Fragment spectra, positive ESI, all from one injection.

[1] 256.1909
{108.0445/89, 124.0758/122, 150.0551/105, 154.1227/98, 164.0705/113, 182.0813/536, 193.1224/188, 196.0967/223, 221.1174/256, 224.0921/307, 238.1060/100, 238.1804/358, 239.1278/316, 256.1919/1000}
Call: Tentative composition C14H26NO3+. Elutes at 4.4 min.

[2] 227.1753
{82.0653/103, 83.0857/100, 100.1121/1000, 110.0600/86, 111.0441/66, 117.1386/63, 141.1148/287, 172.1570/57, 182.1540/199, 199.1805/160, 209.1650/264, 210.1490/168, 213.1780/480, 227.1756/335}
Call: C12H23N2O2+; most likely C12H22N2O2 as [M+H]+. No structure assigned. Estimated probability 0.74. Elutes at 4.5 min.
Structure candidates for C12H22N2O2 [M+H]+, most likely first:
- 1,8-diazacyclotetradecane-2,7-dione, O=C1CCCCC(=O)NCCCCCCN1, p=42%
- none of these, p=58%
Peaks:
- 82.0653 C5H8N+ loss of C7H15NO2
- 83.0857 C6H11+ loss of C6H12N2O2
- 100.1121 C6H14N+ loss of C6H9NO2
- 110.0600 C6H8NO+ loss of C6H15NO
- 111.0441 C6H7O2+ loss of C6H16N2
- 117.1386 C6H17N2+ loss of C6H6O2
- 182.1540 C11H20NO+ loss of CH3NO
- 199.1805 C11H23N2O+ loss of CO
- 209.1650 C12H21N2O+ loss of H2O
- 210.1490 C12H20NO2+ loss of NH3
- 227.1756 C12H23N2O2+ precursor

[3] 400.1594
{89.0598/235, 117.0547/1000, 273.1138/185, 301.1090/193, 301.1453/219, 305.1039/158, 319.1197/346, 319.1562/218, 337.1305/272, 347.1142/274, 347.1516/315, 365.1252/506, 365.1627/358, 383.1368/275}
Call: Tentative composition C18H26NO9+. A better scan would help confirm this. Elutes at 4.5 min.

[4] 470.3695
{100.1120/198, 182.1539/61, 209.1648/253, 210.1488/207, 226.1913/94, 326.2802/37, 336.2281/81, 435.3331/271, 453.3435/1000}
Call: Tentatively O=C1CCCCC(=O)NCCCCCCNC(=O)CCCCC(=O)NCCCCCCN1 (C24H44N4O4, [M+NH4]+). Estimated probability 0.68. Elutes at 4.5 min.
Structure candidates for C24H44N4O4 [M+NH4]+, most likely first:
- O=C1CCCCC(=O)NCCCCCCNC(=O)CCCCC(=O)NCCCCCCN1, p=68%
- none of these, p=32%
Peaks:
- 100.1120 C6H14N+
- 182.1539 C11H20NO+
- 209.1648 C12H21N2O+
- 210.1488 C12H20NO2+
- 226.1913 C12H24N3O+
- 435.3331 C24H43N4O3+ loss of H2O + NH3
- 453.3435 C24H45N4O4+ loss of NH3

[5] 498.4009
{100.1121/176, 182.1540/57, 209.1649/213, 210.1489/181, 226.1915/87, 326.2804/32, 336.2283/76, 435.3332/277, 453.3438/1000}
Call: Tentative composition C25H56NO8+. This spectrum alone may not be enough to confirm it. Estimated probability 0.67. Elutes at 4.5 min.
Structure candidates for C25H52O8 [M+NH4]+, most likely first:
- CCCCCCCCCCCOCCOCCOCCOCCOCCOCCOCCO, p=41%
- none of these, p=59%
Peaks:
- 182.1540 C11H20NO+
- 210.1489 C12H20NO2+
- 435.3332 C23H47O7+ loss of C2H9NO
- 453.3438 C23H49O8+ loss of C2H7N

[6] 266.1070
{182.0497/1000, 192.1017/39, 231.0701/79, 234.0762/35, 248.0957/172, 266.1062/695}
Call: Likely CSc1nc(NCC=C(C)CO)c2[nH]cnc2n1 (C11H15N5OS, [M+H]+). Estimated probability 0.79. Elutes at 4.6 min.
Structure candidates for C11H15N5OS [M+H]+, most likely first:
- CSc1nc(NCC=C(C)CO)c2[nH]cnc2n1, p=79%
- none of these, p=21%
Peaks:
- 182.0497 C6H8N5S+ from *Nc1nc(SC)nc2nc[nH]c12
- 231.0701 C11H11N4S+ loss of H2O + NH3
- 266.1062 C11H16N5OS+ precursor

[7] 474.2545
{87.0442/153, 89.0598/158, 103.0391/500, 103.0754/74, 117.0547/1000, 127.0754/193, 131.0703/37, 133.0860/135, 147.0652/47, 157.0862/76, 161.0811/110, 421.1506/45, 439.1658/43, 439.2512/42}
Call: [M+NH4]+ of C19H36O12; a weak lead is COC(=O)COCCOCCOCCOCCOCCOCCOCCOCC(=O)O or something close to it. Estimated probability 0.51. Elutes at 4.6 min.
Structure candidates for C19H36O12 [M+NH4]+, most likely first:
- COC(=O)COCCOCCOCCOCCOCCOCCOCCOCC(=O)O, p=21%
- none of these, p=79%
Peaks:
- 87.0442 C4H7O2+
- 89.0598 C4H9O2+
- 103.0391 C4H7O3+
- 103.0754 C5H11O2+
- 117.0547 C5H9O3+
- 127.0754 C7H11O2+
- 133.0860 C6H13O3+
- 147.0652 C6H11O4+
- 157.0862 C8H13O3+
- 161.0811 C7H13O4+

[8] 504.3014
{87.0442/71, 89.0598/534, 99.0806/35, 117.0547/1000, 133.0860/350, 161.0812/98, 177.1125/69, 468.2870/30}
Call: Likely COC(=O)COCCOCCOCCOCCOCCOCCOCCOCCOCCO (C21H42O12, [M+NH4]+). Class: Carboxylic acids and derivatives. Estimated probability 0.77. Elutes at 4.6 min.
Structure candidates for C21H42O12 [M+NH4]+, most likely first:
- COC(=O)COCCOCCOCCOCCOCCOCCOCCOCCOCCO, p=77%
- none of these, p=23%
Peaks:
- 87.0442 C4H7O2+
- 89.0598 C4H9O2+ from *CCOCCO
- 117.0547 C5H9O3+
- 133.0860 C6H13O3+ from *CCOCCOCCO
- 161.0812 C7H13O4+
- 177.1125 C8H17O4+ from *CCOCCOCCOCCO

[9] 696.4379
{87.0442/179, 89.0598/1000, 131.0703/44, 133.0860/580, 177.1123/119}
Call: Likely HO-PEG15-OH, OCCOCCOCCOCCOCCOCCOCCOCCOCCOCCOCCOCCOCCOCCOCCO (C30H62O16, [M+NH4]+). Estimated probability 0.89. Elutes at 4.7 min.
Structure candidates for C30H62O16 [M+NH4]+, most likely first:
- HO-PEG15-OH, OCCOCCOCCOCCOCCOCCOCCOCCOCCOCCOCCOCCOCCOCCOCCO, p=89%
- none of these, p=11%
Peaks:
- 87.0442 C4H7O2+
- 89.0598 C4H9O2+ from *CCOCCO
- 131.0703 C6H11O3+
- 133.0860 C6H13O3+ from *CCOCCOCCO
- 177.1123 C8H17O4+ from *CCOCCOCCOCCO

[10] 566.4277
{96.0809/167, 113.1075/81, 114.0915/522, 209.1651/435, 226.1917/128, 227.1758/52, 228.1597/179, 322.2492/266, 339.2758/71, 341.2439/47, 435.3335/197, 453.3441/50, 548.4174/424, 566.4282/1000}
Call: Tentatively O=C1CCCCCNC(=O)CCCCCNC(=O)CCCCCNC(=O)CCCCCNC(=O)CCCCCN1 (C30H55N5O5, [M+H]+). Estimated probability 0.58. Elutes at 4.7 min.
Structure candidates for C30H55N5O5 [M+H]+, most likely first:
- O=C1CCCCCNC(=O)CCCCCNC(=O)CCCCCNC(=O)CCCCCNC(=O)CCCCCN1, p=58%
- none of these, p=42%
Peaks:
- 96.0809 C6H10N+
- 113.1075 C6H13N2+
- 114.0915 C6H12NO+
- 209.1651 C12H21N2O+
- 226.1917 C12H24N3O+
- 227.1758 C12H23N2O2+
- 228.1597 C12H22NO3+
- 322.2492 C18H32N3O2+
- 339.2758 C18H35N4O2+
- 341.2439 C18H33N2O4+
- 435.3335 C24H43N4O3+ loss of C6H13NO2
- 453.3441 C24H45N4O4+ loss of C6H11NO
- 548.4174 C30H54N5O4+ loss of H2O
- 566.4282 C30H56N5O5+ precursor

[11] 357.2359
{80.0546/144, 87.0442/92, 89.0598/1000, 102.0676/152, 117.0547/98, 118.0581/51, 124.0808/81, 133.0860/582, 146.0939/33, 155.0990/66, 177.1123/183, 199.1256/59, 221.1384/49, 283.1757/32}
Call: By mass alone: 133.0860 C6H13O3+, 117.0547 C5H9O3+, 89.0598 C4H9O2+, 87.0442 C4H7O2+. Elutes at 4.7 min.

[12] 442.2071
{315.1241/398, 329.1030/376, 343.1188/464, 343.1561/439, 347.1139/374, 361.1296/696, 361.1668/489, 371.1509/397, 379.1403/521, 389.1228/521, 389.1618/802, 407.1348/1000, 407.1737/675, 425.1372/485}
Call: C21H32NO9+; most likely C21H28O9 as [M+NH4]+. No structure assigned. Elutes at 4.7 min.

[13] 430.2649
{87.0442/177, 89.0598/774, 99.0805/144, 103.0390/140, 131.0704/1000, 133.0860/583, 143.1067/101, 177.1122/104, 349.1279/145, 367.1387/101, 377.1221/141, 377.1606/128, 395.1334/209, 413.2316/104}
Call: C18H40NO10+; most likely C18H36O10 as [M+NH4]+. No structure assigned. A better scan would help confirm this. Estimated probability 0.91. Elutes at 4.7 min.
Peaks:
- 87.0442 C4H7O2+
- 89.0598 C4H9O2+
- 99.0805 C6H11O+
- 103.0390 C4H7O3+
- 131.0704 C6H11O3+
- 133.0860 C6H13O3+
- 143.1067 C8H15O2+
- 177.1122 C8H17O4+

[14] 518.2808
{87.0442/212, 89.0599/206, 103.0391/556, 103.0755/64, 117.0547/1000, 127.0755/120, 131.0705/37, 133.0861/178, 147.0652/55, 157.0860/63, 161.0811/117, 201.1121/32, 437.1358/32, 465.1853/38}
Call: Tentatively COC(=O)COCCOCCOCCOCCOCCOCCOCCOCCOCC(=O)O (C21H40O13, [M+NH4]+). Estimated probability 0.64. Elutes at 4.8 min.
Structure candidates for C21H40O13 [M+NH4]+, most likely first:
- COC(=O)COCCOCCOCCOCCOCCOCCOCCOCCOCC(=O)O, p=64%
- none of these, p=36%
Peaks:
- 87.0442 C4H7O2+
- 89.0599 C4H9O2+
- 103.0391 C4H7O3+
- 103.0755 C5H11O2+
- 117.0547 C5H9O3+
- 127.0755 C7H11O2+
- 133.0861 C6H13O3+
- 147.0652 C6H11O4+
- 157.0860 C8H13O3+
- 161.0811 C7H13O4+

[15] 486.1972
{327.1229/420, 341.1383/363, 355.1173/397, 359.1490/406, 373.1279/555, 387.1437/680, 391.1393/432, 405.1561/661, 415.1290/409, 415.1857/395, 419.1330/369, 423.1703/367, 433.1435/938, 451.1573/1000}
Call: The ion is C22H32NO11+. Estimated probability 1.00. Elutes at 4.8 min.
Peaks:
- 327.1229 C19H19O5+ loss of C3H13NO6
- 341.1383 C20H21O5+ loss of C2H11NO6
- 355.1173 C20H19O6+ loss of C2H13NO5
- 359.1490 C20H23O6+ loss of C2H9NO5
- 373.1279 C20H21O7+ loss of C2H11NO4
- 387.1437 C21H23O7+ loss of CH9NO4
- 391.1393 C20H23O8+ loss of C2H9NO3
- 419.1330 C21H23O9+ loss of CH9NO2

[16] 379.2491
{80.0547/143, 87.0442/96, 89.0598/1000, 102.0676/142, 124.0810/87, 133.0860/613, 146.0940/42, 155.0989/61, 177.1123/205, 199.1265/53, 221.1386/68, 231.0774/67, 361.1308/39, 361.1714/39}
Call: Tentative composition C22H35O5+. Estimated probability 0.74. Elutes at 4.8 min.
Peaks:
- 87.0442 C4H7O2+

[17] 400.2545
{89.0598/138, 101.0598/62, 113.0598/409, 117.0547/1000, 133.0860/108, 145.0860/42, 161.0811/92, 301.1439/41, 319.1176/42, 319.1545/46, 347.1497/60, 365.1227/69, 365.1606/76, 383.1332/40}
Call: [M+NH4]+ of C17H34O9; a weak lead is CCOC(=O)CCOCCOCCOCCOCCOCCOCCO or something close to it. Estimated probability 0.51. Elutes at 4.8 min.
Structure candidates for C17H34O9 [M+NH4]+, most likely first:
- CCOC(=O)CCOCCOCCOCCOCCOCCOCCO, p=27%
- COCCOCCOCCOCCOCCOCCOCCC(=O)OC, p=3%
- none of these, p=70%
Peaks:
- 89.0598 C4H9O2+
- 101.0598 C5H9O2+
- 113.0598 C6H9O2+
- 117.0547 C5H9O3+
- 133.0860 C6H13O3+
- 145.0860 C7H13O3+
- 161.0811 C7H13O4+

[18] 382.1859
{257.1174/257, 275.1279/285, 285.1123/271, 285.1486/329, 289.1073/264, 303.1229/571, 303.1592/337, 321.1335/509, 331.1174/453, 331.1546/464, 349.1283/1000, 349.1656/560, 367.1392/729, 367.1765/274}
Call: Tentative composition C19H28NO7+. Estimated probability 0.85. Elutes at 4.8 min.
Peaks:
- 257.1174 C16H17O3+ loss of C3H11NO4
- 275.1279 C16H19O4+ loss of C3H9NO3
- 285.1123 C17H17O4+ loss of C2H11NO3
- 285.1486 C18H21O3+ loss of CH7NO4
- 289.1073 C16H17O5+ loss of C3H11NO2
- 303.1229 C17H19O5+ loss of C2H9NO2
- 303.1592 C18H23O4+ loss of CH5NO3
- 321.1335 C17H21O6+ loss of C2H7NO

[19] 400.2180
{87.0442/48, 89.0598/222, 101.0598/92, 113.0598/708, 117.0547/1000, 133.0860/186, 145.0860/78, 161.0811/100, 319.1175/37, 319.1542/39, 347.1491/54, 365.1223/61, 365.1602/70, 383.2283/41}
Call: [M+NH4]+ of C16H30O10; a weak lead is COC(=O)COCCOCCOCCOCCOCCOCC(=O)OC or something close to it. Class: Carboxylic acids and derivatives. Estimated probability 0.50. Elutes at 4.9 min.
Structure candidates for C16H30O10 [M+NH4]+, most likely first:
- COC(=O)COCCOCCOCCOCCOCCOCC(=O)OC, p=7%
- O=C(O)CCOCCOCCOCCOCCOCCOCCC(=O)O, p=7%
- none of these, p=86%
Peaks:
- 87.0442 C4H7O2+
- 89.0598 C4H9O2+
- 101.0598 C5H9O2+
- 113.0598 C6H9O2+
- 117.0547 C5H9O3+
- 133.0860 C6H13O3+
- 145.0860 C7H13O3+
- 161.0811 C7H13O4+

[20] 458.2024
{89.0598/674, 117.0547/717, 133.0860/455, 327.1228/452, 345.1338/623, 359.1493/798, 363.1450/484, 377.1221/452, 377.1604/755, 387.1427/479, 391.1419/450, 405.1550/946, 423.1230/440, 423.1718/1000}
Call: The ion is C21H32NO10+. Estimated probability 0.99. Elutes at 4.9 min.
Peaks:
- 89.0598 C4H9O2+
- 117.0547 C5H9O3+
- 133.0860 C6H13O3+
- 327.1228 C19H19O5+ loss of C2H13NO5
- 345.1338 C19H21O6+ loss of C2H11NO4
- 359.1493 C20H23O6+ loss of CH9NO4
- 363.1450 C19H23O7+ loss of C2H9NO3
- 377.1604 C20H25O7+ loss of CH7NO3
- 405.1550 C21H25O8+ loss of 2 H2O + NH3

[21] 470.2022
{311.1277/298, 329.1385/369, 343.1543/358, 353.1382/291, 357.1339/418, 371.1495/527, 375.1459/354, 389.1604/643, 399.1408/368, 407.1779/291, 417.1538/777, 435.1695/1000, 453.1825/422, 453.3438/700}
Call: The ion is C22H32NO10+. Estimated probability 0.95. Elutes at 4.9 min.
Peaks:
- 311.1277 C19H19O4+ loss of C3H13NO6
- 329.1385 C19H21O5+ loss of C3H11NO5
- 343.1543 C20H23O5+ loss of C2H9NO5
- 353.1382 C21H21O5+ loss of CH11NO5
- 357.1339 C20H21O6+ loss of C2H11NO4
- 371.1495 C21H23O6+ loss of CH9NO4
- 389.1604 C21H25O7+ loss of CH7NO3
- 407.1779 C17H29NO10+•
- 417.1538 C22H25O8+ loss of 2 H2O + NH3

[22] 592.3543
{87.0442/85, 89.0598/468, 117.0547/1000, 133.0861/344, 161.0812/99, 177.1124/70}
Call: Likely COC(=O)COCCOCCOCCOCCOCCOCCOCCOCCOCCOCCOCCO (C25H50O14, [M+NH4]+). Class: Carboxylic acids and derivatives. Estimated probability 0.74. Elutes at 5.0 min.
Structure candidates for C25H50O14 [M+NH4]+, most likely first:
- COC(=O)COCCOCCOCCOCCOCCOCCOCCOCCOCCOCCOCCO, p=74%
- none of these, p=26%
Peaks:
- 87.0442 C4H7O2+
- 89.0598 C4H9O2+ from *CCOCCO
- 117.0547 C5H9O3+
- 133.0861 C6H13O3+ from *CCOCCOCCO
- 161.0812 C7H13O4+
- 177.1124 C8H17O4+ from *CCOCCOCCOCCO

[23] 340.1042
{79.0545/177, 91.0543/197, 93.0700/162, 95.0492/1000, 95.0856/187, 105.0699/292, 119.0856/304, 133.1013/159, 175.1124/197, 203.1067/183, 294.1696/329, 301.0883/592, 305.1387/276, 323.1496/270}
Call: By mass alone: 133.1013 C10H13+, 119.0856 C9H11+, 105.0699 C8H9+, 95.0856 C7H11+, 95.0492 C6H7O+, 93.0700 C7H9+, 91.0543 C7H7+, 79.0545 C6H7+. Elutes at 5.0 min.

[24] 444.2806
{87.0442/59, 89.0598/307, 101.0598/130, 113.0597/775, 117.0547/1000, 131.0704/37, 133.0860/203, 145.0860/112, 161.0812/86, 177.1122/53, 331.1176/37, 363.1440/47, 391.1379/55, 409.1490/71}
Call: [M+NH4]+ of C19H38O10; a weak lead is CCOC(=O)CCOCCOCCOCCOCCOCCOCCOCCO or something close to it. Estimated probability 0.50. Elutes at 5.1 min.
Structure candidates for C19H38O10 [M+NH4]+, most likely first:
- CCOC(=O)CCOCCOCCOCCOCCOCCOCCOCCO, p=22%
- COCCOCCOCCOCCOCCOCCOCCOCCC(=O)OC, p=3%
- none of these, p=75%
Peaks:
- 87.0442 C4H7O2+
- 89.0598 C4H9O2+
- 101.0598 C5H9O2+
- 113.0597 C6H9O2+
- 117.0547 C5H9O3+
- 133.0860 C6H13O3+
- 145.0860 C7H13O3+
- 161.0812 C7H13O4+
- 177.1122 C8H17O4+

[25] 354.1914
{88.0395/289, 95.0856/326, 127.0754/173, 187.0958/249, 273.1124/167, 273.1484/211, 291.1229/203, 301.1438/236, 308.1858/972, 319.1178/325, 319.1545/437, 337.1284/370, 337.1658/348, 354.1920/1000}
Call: C18H28NO6+; most likely C18H27NO6 as [M+H]+. No structure assigned. Estimated probability 0.90. Elutes at 5.1 min.
Peaks:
- 88.0395 C3H6NO2+
- 95.0856 C7H11+
- 127.0754 C7H11O2+
- 187.0958 C9H15O4+ loss of C9H13NO2
- 273.1124 C16H17O4+ loss of C2H11NO2
- 273.1484 C17H21O3+ loss of CH7NO3
- 291.1229 C16H19O5+ loss of C2H9NO
- 301.1438 C18H21O4+ loss of 2 H2O + NH3
- 308.1858 C17H26NO4+ loss of CH2O2
- 319.1545 C18H23O5+ loss of H2O + NH3
- 337.1658 C18H25O6+ loss of NH3
- 354.1920 C18H28NO6+ precursor

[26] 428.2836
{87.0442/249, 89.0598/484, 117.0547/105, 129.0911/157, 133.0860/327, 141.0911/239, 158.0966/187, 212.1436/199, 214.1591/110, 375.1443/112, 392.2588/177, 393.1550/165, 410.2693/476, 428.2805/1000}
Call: By mass alone: 158.0966 C11H12N+, 141.0911 C8H13O2+, 133.0860 C6H13O3+, 129.0911 C7H13O2+, 117.0547 C5H9O3+, 89.0598 C4H9O2+, 87.0442 C4H7O2+. Elutes at 5.1 min.

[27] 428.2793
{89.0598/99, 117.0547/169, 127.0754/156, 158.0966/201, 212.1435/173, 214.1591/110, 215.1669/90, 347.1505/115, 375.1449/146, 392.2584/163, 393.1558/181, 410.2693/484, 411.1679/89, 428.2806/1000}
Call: Tentative composition C26H38NO4+. Estimated probability 0.88. Elutes at 5.2 min.
Peaks:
- 117.0547 C5H9O3+
- 127.0754 C7H11O2+
- 158.0966 C11H12N+
- 212.1435 C15H18N+
- 214.1591 C15H20N+
- 215.1669 C15H21N+•
- 392.2584 C26H34NO2+ loss of 2 H2O
- 410.2693 C26H36NO3+ loss of H2O
- 428.2806 C26H38NO4+ precursor

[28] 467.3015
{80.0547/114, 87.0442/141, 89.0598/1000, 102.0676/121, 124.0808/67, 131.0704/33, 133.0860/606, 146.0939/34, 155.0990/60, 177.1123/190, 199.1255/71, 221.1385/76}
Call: By mass alone: 133.0860 C6H13O3+, 89.0598 C4H9O2+, 87.0442 C4H7O2+. Elutes at 5.2 min.

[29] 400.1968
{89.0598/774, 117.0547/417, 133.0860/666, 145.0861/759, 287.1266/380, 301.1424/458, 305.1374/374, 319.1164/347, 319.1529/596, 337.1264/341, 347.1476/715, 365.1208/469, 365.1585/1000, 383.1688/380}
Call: C19H30NO8+; most likely C19H26O8 as [M+NH4]+. No structure assigned. Elutes at 5.3 min.

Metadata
Source given for the study: Ocean Environmental Samples
Instrument: Q Exactive
Method: Q Exactive
Project: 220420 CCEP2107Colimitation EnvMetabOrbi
